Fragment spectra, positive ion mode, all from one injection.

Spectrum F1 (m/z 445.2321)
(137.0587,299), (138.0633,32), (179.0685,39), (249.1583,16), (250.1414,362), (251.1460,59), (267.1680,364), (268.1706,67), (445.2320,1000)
Tentatively JBIR-94, COc1cc(CCC(=O)NCCCCNC(=O)CCc2ccc(O)c(OC)c2)ccc1O (C24H32N2O6, [M+H]+). Confidence 0.67. Observed at 3.1 min.
Peak formulas, by exact mass: 137.0587 C8H9O2+; 179.0685 C10H11O3+; 249.1583 C14H21N2O2+; 250.1414 C14H20NO3+; 267.1680 C14H23N2O3+; 445.2320 C24H33N2O6+ (precursor)
Ranked candidates for C24H32N2O6 [M+H]+: JBIR-94, COc1cc(CCC(=O)NCCCCNC(=O)CCc2ccc(O)c(OC)c2)ccc1O 67%; other 33%

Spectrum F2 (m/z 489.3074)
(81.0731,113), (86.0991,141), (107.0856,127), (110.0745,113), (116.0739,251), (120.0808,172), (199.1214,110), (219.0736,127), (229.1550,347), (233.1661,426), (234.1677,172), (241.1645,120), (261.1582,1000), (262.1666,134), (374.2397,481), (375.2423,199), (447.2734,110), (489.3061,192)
Ion formula probably C26H41N4O5+. Confidence 0.56. Observed at 3.6 min.
Peak formulas, by exact mass: 107.0856 C8H11+; 120.0808 C8H10N+; 199.1214 C13H15N2+; 229.1550 C11H21N2O3+; 233.1661 C14H21N2O+; 241.1645 C11H21N4O2+; 261.1582 C15H21N2O2+; 374.2397 C21H32N3O3+; 489.3061 C26H41N4O5+ (precursor)

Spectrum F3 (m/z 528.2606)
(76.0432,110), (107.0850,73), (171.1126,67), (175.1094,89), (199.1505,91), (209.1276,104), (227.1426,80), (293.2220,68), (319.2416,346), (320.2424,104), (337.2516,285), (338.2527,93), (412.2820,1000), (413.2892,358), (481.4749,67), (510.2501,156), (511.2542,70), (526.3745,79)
Ion formula probably C26H42NO8S+. Likely class: Steroids and steroid derivatives. Confidence 0.78. Observed at 3.8 min.
Peak formulas, by exact mass: 107.0850 C8H11+; 175.1094 C12H15O+; 199.1505 C12H23S+; 227.1426 C16H19O+; 293.2220 C22H29+; 413.2892 C23H41O6+; 510.2501 C26H40NO7S+ (loss of H2O)

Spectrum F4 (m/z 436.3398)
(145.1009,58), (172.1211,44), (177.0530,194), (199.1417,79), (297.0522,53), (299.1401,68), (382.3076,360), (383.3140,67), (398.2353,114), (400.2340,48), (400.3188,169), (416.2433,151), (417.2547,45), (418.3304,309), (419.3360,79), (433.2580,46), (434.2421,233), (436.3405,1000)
Ion formula probably C26H46NO4+. Confidence 0.83. Observed at 3.8 min.
Peak formulas, by exact mass: 145.1009 C11H13+; 177.0530 C10H9O3+; 382.3076 C26H40NO+ (loss of 3 H2O); 383.3140 C23H43O4+ (loss of C3H3N); 400.3188 C26H42NO2+ (loss of 2 H2O); 418.3304 C26H44NO3+ (loss of H2O); 436.3405 C26H46NO4+ (precursor)
Ranked candidates for C26H45NO4 [M+H]+: CC(N)C(=O)CCC(C)C1CCC2C3C(O)CC4CC(O)CCC4(C)C3CC(O)C12C 15%; CNC(=O)CCCC(C)C1CCC2C3C(O)CC4CC(O)CCC4(C)C3CC(O)C12C 5%; CCNC(=O)CCC(C)C1CCC2C3C(O)C(O)C4CC(O)CCC4(C)C3CCC12C 4%; CC(CCC(=O)CCN)C1CCC2C3C(O)CC4CC(O)CCC4(C)C3CC(O)C12C 3%; other 73%

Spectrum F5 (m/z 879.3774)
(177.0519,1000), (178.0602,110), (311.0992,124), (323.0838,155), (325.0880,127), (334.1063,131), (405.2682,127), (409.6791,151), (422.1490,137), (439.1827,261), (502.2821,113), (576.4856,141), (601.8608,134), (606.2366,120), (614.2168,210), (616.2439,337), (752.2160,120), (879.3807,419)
Ion formula probably C48H55N4O12+. A better scan would help confirm this. Confidence 0.72. Observed at 3.8 min.
Peak formulas, by exact mass: 177.0519 C5H9N2O5+; 178.0602 C8H8N3O2+; 879.3807 C48H55N4O12+ (precursor)

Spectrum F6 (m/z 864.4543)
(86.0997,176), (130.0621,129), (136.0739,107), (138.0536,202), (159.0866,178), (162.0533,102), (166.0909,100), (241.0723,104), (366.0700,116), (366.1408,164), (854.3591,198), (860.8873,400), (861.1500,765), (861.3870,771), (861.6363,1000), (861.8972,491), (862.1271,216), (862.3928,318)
Ion formula probably C48H60N7O8+. The selected precursor is its M+2 isotope peak. Observed at 3.3 min.

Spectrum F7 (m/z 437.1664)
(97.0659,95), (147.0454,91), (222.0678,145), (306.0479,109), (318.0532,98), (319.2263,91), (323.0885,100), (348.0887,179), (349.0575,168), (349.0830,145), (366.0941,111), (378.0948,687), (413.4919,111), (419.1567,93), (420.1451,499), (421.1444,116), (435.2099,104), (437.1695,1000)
Ion formula probably C24H25N2O6+. A better scan would help confirm this. Confidence 0.66. Observed at 3.2 min.
Peak formulas, by exact mass: 97.0659 C6H9O+; 147.0454 C9H7O2+; 323.0885 C19H15O5+; 349.0830 C19H13N2O5+ (loss of C5H12O); 366.0941 C20H16NO6+ (loss of C4H9N); 378.0948 C21H16NO6+ (loss of C3H9N); 419.1567 C24H23N2O5+ (loss of H2O); 420.1451 C24H22NO6+ (loss of NH3); 437.1695 C24H25N2O6+ (precursor)

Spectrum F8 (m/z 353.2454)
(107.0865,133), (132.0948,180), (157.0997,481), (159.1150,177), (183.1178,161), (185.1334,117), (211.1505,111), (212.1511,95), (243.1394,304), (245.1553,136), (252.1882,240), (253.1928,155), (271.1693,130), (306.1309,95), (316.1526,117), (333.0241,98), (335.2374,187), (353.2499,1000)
Ion formula probably C24H33O2+. Confidence 0.55. Observed at 3.6 min.
Peak formulas, by exact mass: 107.0865 C8H11+; 157.0997 C12H13+; 159.1150 C12H15+; 183.1178 C14H15+; 185.1334 C14H17+; 243.1394 C16H19O2+; 245.1553 C16H21O2+; 253.1928 C19H25+; 271.1693 C18H23O2+ (loss of C6H10); 335.2374 C24H31O+ (loss of H2O); 353.2499 C24H33O2+ (precursor)

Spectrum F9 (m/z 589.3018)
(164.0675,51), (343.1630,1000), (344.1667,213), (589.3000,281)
Tentatively C=CC1=C(C)C(CC2=NC(=Cc3[nH]c(CC4NC(=O)C(C)=C4CC)c(C)c3CCC(=O)O)C(CCC(=O)O)=C2C)NC1=O (C33H40N4O6, [M+H]+). Likely class: Tetrapyrroles and derivatives. Confidence 0.58. Observed at 3.6 min.
Ranked candidates for C33H40N4O6 [M+H]+: C=CC1=C(C)C(CC2=NC(=Cc3[nH]c(CC4NC(=O)C(C)=C4CC)c(C)c3CCC(=O)O)C(CCC(=O)O)=C2C)NC1=O 58%; other 42%

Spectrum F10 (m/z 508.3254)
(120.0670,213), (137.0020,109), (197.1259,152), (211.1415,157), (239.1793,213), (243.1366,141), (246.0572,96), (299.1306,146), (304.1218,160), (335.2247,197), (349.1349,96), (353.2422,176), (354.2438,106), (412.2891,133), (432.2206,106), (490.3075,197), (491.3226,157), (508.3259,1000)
Ion formula probably C28H46NO7+. A better scan would help confirm this. Observed at 3.8 min.

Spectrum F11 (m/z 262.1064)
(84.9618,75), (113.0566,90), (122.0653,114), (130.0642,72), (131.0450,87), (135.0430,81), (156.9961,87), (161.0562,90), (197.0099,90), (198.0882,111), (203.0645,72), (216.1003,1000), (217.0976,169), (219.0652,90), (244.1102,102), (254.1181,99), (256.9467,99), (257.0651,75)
C14H16NO4+; most likely C14H15NO4 as [M+H]+. No structure assigned. Confidence 0.75. Observed at 3.2 min.
Peak formulas, by exact mass: 130.0642 C9H8N+; 135.0430 C8H7O2+; 216.1003 C13H14NO2+ (loss of CH2O2); 219.0652 C12H11O4+ (loss of C2H5N)

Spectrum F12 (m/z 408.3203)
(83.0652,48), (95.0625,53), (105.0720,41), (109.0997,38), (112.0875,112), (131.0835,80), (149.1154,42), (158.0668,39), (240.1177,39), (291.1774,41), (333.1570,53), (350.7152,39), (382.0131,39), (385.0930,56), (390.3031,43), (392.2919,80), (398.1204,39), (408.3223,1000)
Ion formula probably C23H42N3O3+. A better scan would help confirm this. Observed at 3.7 min.

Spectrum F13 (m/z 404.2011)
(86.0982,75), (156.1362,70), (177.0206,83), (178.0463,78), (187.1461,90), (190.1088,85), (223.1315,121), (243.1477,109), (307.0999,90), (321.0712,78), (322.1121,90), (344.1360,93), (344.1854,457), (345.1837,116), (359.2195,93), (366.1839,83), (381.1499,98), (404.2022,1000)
Ion formula probably C20H31NNaO6+. A better scan would help confirm this. Confidence 0.73. Observed at 3.3 min.
Peak formulas, by exact mass: 156.1362 C9H18NO+; 178.0463 C7H9NNaO3+; 190.1088 C8H16NO4+; 366.1839 C17H29NNaO6+ (loss of C3H2); 404.2022 C20H31NNaO6+ (precursor)

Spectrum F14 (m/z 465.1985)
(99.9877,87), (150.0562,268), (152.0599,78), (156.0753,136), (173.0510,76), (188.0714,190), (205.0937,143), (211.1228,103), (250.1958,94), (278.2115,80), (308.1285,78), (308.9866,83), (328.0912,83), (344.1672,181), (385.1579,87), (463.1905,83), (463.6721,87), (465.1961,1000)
C24H30N2NaO6+; most likely C24H30N2O6 as [M+Na]+. No structure assigned. Another ion of the same compound would help confirm this. Confidence 0.81. Observed at 3.3 min.
Peak formulas, by exact mass: 150.0562 C8H8NO2+; 173.0510 C4H10N2NaO4+; 188.0714 C11H10NO2+; 205.0937 C9H14N2NaO2+; 211.1228 C14H15N2+; 308.1285 C19H18NO3+; 344.1672 C23H22NO2+; 465.1961 C24H30N2NaO6+ (precursor)

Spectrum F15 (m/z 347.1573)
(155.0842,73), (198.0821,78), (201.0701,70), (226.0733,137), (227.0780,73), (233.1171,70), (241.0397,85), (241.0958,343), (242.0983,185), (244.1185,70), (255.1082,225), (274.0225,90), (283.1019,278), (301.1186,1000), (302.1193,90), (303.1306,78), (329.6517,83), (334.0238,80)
C18H23N2O5+; most likely C18H22N2O5 as [M+H]+. No structure assigned. A better scan would help confirm this. Confidence 0.71. Observed at 3.6 min.
Peak formulas, by exact mass: 155.0842 C12H11+; 201.0701 C16H9+; 233.1171 C14H17O3+; 241.0958 C14H13N2O2+; 244.1185 C11H18NO5+; 301.1186 C16H17N2O4+ (loss of C2H6O); 303.1306 C16H19N2O4+ (loss of C2H4O)

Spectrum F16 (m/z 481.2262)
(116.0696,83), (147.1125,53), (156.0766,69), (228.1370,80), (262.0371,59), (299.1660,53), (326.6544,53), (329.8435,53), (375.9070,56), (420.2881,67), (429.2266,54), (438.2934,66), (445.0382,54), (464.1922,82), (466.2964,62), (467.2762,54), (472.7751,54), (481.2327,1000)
Ion formula probably C25H34N2NaO6+. Another ion of the same compound would help confirm this. Observed at 3.3 min.

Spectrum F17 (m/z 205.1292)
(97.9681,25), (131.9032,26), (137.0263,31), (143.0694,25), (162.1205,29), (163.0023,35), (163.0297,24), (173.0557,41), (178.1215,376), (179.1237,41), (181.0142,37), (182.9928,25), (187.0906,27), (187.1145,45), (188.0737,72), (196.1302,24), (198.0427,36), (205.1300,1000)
The ion is C10H18N2NaO+. A better scan would help confirm this. Confidence 0.92. Observed at 3.0 min.
Peak formulas, by exact mass: 178.1215 C9H17NNaO+ (loss of HCN); 205.1300 C10H18N2NaO+ (precursor)

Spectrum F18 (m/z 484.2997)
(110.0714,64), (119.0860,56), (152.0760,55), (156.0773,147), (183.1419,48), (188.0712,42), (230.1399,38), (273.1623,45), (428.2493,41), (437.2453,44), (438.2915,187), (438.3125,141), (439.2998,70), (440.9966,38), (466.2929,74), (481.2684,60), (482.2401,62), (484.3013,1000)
Mass differences fit H2O to 466.2929, CH2O2 to 438.2915. Observed at 3.3 min.

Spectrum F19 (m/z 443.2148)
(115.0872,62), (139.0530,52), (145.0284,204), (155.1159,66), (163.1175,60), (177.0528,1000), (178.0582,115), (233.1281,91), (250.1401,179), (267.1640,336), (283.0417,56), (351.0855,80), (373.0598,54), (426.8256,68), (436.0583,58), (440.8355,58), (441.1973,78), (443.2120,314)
The ion is C24H31N2O6+. A better scan would help confirm this. Confidence 0.95. Observed at 3.3 min.
Peak formulas, by exact mass: 115.0872 C5H11N2O+; 139.0530 C11H7+; 145.0284 C9H5O2+; 155.1159 C8H15N2O+; 177.0528 C10H9O3+; 233.1281 C13H17N2O2+; 443.2120 C24H31N2O6+ (precursor)

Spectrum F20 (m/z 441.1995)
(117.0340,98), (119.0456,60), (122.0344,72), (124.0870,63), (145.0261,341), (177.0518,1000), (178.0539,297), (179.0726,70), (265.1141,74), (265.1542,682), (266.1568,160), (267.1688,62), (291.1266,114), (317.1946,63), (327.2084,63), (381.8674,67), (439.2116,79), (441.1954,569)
Tentatively Diferuloyl putrescine, COc1cc(C=CC(=O)NCCCCNC(=O)C=Cc2ccc(O)c(OC)c2)ccc1O (C24H28N2O6, [M+H]+). Confidence 0.55. Observed at 3.5 min.
Peak formulas, by exact mass: 117.0340 C8H5O+; 119.0456 C3H7N2O3+; 145.0261 C9H5O2+; 177.0518 C5H9N2O5+; 265.1542 C14H21N2O3+; 267.1688 C14H23N2O3+; 327.2084 C20H27N2O2+; 441.1954 C24H29N2O6+ (precursor)
Ranked candidates for C24H28N2O6 [M+H]+: Diferuloyl putrescine, COc1cc(C=CC(=O)NCCCCNC(=O)C=Cc2ccc(O)c(OC)c2)ccc1O 55%; COc1cc(C=CC(=O)N(CCCCN)C(=O)C=Cc2ccc(O)c(OC)c2)ccc1O 10%; COc1cc(C=CC(=O)NCCCCNC(=O)C=Cc2cccc(O)c2OC)ccc1O 3%; other 32%

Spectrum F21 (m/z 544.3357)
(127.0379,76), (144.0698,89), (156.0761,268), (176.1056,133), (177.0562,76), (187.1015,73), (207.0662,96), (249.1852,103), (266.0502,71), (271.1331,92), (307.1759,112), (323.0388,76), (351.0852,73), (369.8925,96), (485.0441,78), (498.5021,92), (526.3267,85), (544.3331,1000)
Ion formula probably C30H46N3O6+. A better scan would help confirm this. Observed at 3.5 min.

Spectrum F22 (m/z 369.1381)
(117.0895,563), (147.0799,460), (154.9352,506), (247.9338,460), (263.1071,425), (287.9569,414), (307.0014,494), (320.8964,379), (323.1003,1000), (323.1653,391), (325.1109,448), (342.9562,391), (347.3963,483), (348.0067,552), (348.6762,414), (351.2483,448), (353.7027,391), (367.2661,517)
Ion formula probably C18H22N2NaO5+. Another ion of the same compound would help confirm this. Much of the strong signal is not assigned to this ion. Observed at 3.6 min.

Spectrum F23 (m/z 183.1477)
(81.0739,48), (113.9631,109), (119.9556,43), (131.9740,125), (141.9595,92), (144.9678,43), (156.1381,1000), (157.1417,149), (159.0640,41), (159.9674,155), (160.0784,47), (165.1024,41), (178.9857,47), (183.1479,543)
C10H19N2O+; most likely C10H18N2O as [M+H]+. No structure assigned. A better scan would help confirm this. Confidence 0.86. Observed at 3.0 min.
Peak formulas, by exact mass: 156.1381 C9H18NO+ (loss of HCN); 183.1479 C10H19N2O+ (precursor)

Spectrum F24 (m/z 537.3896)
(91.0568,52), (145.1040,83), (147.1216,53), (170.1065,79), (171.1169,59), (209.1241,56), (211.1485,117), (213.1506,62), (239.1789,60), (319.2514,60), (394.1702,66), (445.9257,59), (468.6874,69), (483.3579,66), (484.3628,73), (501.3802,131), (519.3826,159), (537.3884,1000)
The ion is C30H53N2O6+. A better scan would help confirm this. Observed at 3.7 min.

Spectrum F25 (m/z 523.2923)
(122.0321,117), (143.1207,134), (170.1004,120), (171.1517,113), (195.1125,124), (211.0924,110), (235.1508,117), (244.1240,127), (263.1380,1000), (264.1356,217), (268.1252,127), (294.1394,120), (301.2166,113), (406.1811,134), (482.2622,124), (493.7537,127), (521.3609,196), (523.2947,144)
Ion formula probably C29H39N4O5+. A better scan would help confirm this. Confidence 0.72. Observed at 3.5 min.
Peak formulas, by exact mass: 195.1125 C10H15N2O2+; 235.1508 C11H23O5+; 263.1380 C14H19N2O3+; 301.2166 C20H29O2+; 482.2622 C27H36N3O5+ (loss of C2H3N); 523.2947 C29H39N4O5+ (precursor)

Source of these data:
Source: Homo sapiens
Acquired on: impact
Material: feces
Method: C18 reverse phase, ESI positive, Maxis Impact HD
Extract: ethanol-water (9:1)
Clinical group: healthy
Time: day 12
Title: Malawi Legume Study
Repository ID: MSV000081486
